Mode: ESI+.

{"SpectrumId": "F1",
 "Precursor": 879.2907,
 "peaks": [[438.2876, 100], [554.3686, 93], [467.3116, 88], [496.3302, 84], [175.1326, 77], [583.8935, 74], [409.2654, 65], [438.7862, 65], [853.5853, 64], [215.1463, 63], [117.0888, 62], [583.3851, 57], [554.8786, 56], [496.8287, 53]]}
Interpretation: No formula scored well. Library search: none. Eluted at 661 s.

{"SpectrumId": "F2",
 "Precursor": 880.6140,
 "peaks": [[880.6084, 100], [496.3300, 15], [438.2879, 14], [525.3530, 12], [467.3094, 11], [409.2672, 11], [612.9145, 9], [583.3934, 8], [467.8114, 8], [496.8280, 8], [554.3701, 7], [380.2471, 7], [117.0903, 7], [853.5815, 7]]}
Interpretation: No formula scored well. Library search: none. Eluted at 672 s.

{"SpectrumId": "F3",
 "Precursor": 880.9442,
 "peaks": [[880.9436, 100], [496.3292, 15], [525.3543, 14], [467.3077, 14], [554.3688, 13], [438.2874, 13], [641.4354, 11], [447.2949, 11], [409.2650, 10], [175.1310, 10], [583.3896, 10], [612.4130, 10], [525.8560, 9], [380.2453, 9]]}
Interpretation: No formula scored well. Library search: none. Eluted at 670 s.

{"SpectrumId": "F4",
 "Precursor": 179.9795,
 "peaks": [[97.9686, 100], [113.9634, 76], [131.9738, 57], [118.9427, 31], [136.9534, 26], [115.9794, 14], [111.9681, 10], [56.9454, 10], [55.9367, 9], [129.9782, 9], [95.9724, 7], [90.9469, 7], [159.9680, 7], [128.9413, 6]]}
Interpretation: Reads as inorganic or metal-containing ion. Eluted at 797 s.

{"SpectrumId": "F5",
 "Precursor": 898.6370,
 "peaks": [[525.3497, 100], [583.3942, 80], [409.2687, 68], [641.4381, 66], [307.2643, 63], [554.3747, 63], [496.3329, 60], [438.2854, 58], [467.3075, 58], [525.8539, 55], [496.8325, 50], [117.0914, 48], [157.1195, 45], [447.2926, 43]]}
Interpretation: Small ions: 117.0914 C6H13O2+. No formula scored well. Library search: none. Eluted at 727 s.

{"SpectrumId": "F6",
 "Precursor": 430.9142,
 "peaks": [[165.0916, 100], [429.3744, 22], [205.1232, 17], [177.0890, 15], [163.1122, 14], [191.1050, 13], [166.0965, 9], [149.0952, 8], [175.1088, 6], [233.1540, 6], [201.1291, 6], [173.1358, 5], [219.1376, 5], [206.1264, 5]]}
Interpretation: Small ions: 165.0916 C10H13O2+, 163.1122 C11H15O+. No formula scored well. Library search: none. Eluted at 792 s.

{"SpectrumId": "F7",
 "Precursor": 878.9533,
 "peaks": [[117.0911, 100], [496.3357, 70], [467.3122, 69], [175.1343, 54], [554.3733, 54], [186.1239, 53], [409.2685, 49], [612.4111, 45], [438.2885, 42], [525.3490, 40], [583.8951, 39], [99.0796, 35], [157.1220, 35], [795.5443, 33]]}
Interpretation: Small ions: 117.0911 C6H13O2+. No formula scored well. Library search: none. Eluted at 658 s.

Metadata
Instrument: maXis
Method: no injection blank
Run type: blank
Data set: GFOP - Food - Plate15 grain
Keywords: Global FoodOmics, GFOP, food, grain, metabolome, microbiome
MassIVE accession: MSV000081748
